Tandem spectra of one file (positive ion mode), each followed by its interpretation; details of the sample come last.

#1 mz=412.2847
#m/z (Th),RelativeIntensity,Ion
214.107,100,
182.118,73,C10H16NO2+
412.284,61,C26H38NO3+ precursor
394.274,27,C26H36NO2+
170.118,18,C9H16NO2+
213.164,15,C16H21+
196.097,11,C10H14NO3+
225.164,10,C17H21+
143.086,9,C11H11+
231.174,9,C16H23O+
384.290,9,C25H38NO2+
217.195,8,C16H25+
196.133,8,C11H18NO2+
224.164,7,C13H22NO2+
ID: The ion is C26H38NO3+. (p = 0.99). Eluted at 9.2 min.

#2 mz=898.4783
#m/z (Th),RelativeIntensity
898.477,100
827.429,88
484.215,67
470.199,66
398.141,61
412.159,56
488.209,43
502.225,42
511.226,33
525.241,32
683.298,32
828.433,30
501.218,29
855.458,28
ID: No annotation. Eluted at 9.2 min.

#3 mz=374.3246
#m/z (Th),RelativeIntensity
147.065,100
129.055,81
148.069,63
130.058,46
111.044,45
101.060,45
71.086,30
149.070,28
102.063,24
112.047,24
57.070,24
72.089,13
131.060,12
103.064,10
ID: Fragments with one fitting formula: 147.065 C6H11O4+, 129.055 C6H9O3+, 111.044 C6H7O2+, 101.060 C5H9O2+, 71.086 C5H11+, 57.070 C4H9+. Eluted at 9.3 min.

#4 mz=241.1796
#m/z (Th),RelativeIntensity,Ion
101.060,100,C5H9O2+
199.116,82,
129.055,45,C6H9O3+
111.044,44,C6H7O2+
71.086,29,C5H11+
57.070,26,C4H9+
55.055,22,C4H7+
147.065,22,
83.049,20,C5H7O+
198.113,18,
200.118,17,
154.094,8,
182.090,4,
59.049,4,C3H7O+
ID: [M+H-H2O]+ of C14H26O4; a weak lead is Mono(2-ethylhexyl) adipate, CCCCC(CC)COC(=O)CCCCC(=O)O or something close to it. (p = 0.51). Eluted at 9.2 min.

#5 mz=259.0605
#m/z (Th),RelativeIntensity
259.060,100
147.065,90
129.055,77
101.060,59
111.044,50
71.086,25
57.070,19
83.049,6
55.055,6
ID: Tentative composition C14H11O5+. Eluted at 9.2 min.

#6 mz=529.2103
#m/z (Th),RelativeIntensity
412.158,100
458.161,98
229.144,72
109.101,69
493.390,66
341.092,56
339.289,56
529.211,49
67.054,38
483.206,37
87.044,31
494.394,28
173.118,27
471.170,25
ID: Fragments with one fitting formula: 173.118 C9H17O3+, 109.101 C8H13+, 87.044 C4H7O2+, 67.054 C5H7+. Tentative formulas, best first: C32H30N2NaO4+ 0.11. Eluted at 9.2 min.

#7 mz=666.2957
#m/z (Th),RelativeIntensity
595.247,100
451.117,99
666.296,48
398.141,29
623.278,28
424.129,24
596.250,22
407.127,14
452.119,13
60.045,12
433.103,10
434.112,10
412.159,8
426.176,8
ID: Fragments with one fitting formula: 60.045 C2H6NO+. Eluted at 9.2 min.

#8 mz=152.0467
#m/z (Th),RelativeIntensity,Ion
111.020,100,C4H8KO+
112.018,29,
88.004,29,
89.002,8,
115.964,6,
97.010,6,
100.014,6,
138.980,4,
78.999,4,
133.975,4,
ID: Tentative composition C6H11KNO+. This ion alone may not settle the call. (p = 0.61). Eluted at 9.2 min.

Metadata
Instrument: Q Exactive
Run type: blank
Method: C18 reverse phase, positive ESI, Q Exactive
Project: Chemical and Genetic Fungal Diversity
